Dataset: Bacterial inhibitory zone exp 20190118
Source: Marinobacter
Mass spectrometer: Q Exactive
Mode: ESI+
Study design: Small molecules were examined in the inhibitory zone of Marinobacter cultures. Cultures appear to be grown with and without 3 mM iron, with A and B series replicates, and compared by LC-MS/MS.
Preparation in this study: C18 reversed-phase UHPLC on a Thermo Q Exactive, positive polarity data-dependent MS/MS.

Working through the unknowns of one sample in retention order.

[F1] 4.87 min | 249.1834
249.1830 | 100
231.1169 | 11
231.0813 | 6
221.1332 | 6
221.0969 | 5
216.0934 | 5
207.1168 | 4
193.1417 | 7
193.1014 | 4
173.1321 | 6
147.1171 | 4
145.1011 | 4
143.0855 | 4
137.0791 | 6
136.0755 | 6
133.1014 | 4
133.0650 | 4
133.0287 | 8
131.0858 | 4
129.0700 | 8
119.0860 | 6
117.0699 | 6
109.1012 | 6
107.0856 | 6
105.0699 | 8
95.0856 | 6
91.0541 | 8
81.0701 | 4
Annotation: Best ion formula, uncertain: C14H26NaO2+. Another ion of the same compound would help confirm this.

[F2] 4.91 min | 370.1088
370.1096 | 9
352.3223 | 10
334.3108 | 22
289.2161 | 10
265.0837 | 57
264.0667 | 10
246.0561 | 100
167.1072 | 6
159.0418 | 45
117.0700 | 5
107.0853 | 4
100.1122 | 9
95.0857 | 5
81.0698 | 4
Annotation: Low-mass fragments fit 100.1122 C6H14N+, 95.0857 C7H11+.

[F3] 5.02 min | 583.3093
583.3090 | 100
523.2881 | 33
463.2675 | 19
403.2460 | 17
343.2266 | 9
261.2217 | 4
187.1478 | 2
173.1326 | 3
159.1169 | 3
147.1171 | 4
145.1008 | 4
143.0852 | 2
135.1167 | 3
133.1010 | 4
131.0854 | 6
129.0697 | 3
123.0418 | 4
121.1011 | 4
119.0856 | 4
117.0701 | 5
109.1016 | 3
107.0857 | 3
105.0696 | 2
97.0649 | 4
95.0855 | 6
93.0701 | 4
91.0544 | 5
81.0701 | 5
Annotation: Precursor loses C2H4O2 to 523.2881, C6H12O6 to 403.2460. Low-mass fragments fit 159.1169 C12H15+, 147.1171 C11H15+, 119.0856 C9H11+, 117.0701 C9H9+, 109.1016 C8H13+, 107.0857 C8H11+, 95.0855 C7H11+, 93.0701 C7H9+, 91.0544 C7H7+, 81.0701 C6H9+. Often a marker: 91.0544 (benzyl or tropylium); isomers are possible. Candidate ion formulas, none certain: C30H47O11+ (score 0.13, explains 96%).

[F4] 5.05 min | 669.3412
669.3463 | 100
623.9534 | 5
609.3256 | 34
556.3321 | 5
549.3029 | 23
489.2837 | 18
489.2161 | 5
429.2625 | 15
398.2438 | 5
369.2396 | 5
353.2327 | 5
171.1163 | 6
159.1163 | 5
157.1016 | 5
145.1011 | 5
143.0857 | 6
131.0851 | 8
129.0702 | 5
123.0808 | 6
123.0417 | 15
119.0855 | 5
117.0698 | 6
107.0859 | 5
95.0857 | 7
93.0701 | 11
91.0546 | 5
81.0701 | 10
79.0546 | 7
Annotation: Low-mass fragments fit 157.1016 C12H13+, 143.0857 C11H11+, 129.0702 C10H9+, 107.0859 C8H11+, 95.0857 C7H11+, 93.0701 C7H9+, 91.0546 C7H7+, 81.0701 C6H9+, 79.0546 C6H7+.

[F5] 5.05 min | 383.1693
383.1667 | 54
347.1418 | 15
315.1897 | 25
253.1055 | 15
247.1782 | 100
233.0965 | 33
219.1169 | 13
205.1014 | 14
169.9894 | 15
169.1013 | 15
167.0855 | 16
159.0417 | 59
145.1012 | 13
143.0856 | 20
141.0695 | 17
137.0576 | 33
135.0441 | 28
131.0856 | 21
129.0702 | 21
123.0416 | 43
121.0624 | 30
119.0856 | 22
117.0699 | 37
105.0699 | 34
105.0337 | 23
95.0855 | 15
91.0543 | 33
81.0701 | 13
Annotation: Best ion formula, uncertain: C19H27O8+.
Fragment ions: 383.1667: C19H27O8+ (precursor); 253.1055: C13H17O5+; 233.0965: C17H13O+; 219.1169: C17H15+; 205.1014: C16H13+; 169.1013: C13H13+; 167.0855: C13H11+; 145.1012: C11H13+; 143.0856: C11H11+; 141.0695: C11H9+; 135.0441: C8H7O2+; 131.0856: C10H11+; 129.0702: C10H9+; 119.0856: C9H11+; 117.0699: C9H9+; 105.0699: C8H9+; 105.0337: C7H5O+; 95.0855: C7H11+; 91.0543: C7H7+; 81.0701: C6H9+

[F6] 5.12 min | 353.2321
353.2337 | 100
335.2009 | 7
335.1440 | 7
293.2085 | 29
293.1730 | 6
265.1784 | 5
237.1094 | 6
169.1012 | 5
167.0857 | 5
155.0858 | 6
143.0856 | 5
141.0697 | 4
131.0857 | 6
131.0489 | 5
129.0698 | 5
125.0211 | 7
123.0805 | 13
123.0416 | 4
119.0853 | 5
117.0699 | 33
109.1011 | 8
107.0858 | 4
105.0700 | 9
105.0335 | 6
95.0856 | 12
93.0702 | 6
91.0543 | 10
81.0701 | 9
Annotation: Low-mass fragments fit 155.0858 C12H11+, 143.0856 C11H11+, 131.0857 C10H11+, 107.0858 C8H11+, 105.0700 C8H9+, 95.0856 C7H11+, 93.0702 C7H9+, 91.0543 C7H7+, 81.0701 C6H9+. Often a marker: 91.0543 (benzyl or tropylium); isomers are possible. Candidate ion formulas, none certain: C20H33O5+ (score 0.41, explains 83%). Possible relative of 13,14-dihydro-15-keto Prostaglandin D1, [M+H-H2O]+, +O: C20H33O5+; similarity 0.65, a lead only.

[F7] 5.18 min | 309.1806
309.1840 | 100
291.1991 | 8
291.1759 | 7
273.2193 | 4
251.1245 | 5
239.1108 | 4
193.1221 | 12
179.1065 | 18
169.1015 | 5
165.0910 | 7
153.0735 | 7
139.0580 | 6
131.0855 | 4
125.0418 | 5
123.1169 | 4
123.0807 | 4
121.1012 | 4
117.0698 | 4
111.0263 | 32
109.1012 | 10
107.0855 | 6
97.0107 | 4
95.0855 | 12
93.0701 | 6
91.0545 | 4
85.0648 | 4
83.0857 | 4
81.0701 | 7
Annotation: Best ion formula, uncertain: C19H26NaO2+. Another ion of the same compound would help confirm this.
Fragment ions: 309.1840: C19H26NaO2+ (precursor); 193.1221: C12H17O2+; 179.1065: C11H15O2+; 169.1015: C13H13+; 165.0910: C10H13O2+; 131.0855: C10H11+; 123.1169: C9H15+; 123.0807: C8H11O+; 121.1012: C9H13+; 117.0698: C9H9+; 109.1012: C8H13+; 107.0855: C8H11+; 95.0855: C7H11+; 93.0701: C7H9+; 91.0545: C7H7+; 85.0648: C5H9O+; 83.0857: C6H11+; 81.0701: C6H9+

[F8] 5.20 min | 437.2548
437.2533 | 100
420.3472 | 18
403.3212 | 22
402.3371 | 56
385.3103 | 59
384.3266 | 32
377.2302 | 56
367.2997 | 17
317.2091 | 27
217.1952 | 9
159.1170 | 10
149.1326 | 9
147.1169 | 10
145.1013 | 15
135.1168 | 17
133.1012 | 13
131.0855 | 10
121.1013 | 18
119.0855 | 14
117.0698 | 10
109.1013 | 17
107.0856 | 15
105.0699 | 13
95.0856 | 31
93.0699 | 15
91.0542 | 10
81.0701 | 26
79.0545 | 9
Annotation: Best ion formula, uncertain: C22H38NaO7+. Another ion of the same compound would help confirm this.
Fragment ions: 437.2533: C22H38NaO7+ (precursor); 377.2302: C20H34NaO5+ (loss of C2H4O2); 217.1952: C16H25+; 159.1170: C12H15+; 149.1326: C11H17+; 147.1169: C11H15+; 145.1013: C11H13+; 135.1168: C10H15+; 133.1012: C10H13+; 131.0855: C10H11+; 121.1013: C9H13+; 119.0855: C9H11+; 117.0698: C9H9+; 109.1013: C8H13+; 107.0856: C8H11+; 105.0699: C8H9+; 95.0856: C7H11+; 93.0699: C7H9+; 91.0542: C7H7+; 81.0701: C6H9+; 79.0545: C6H7+
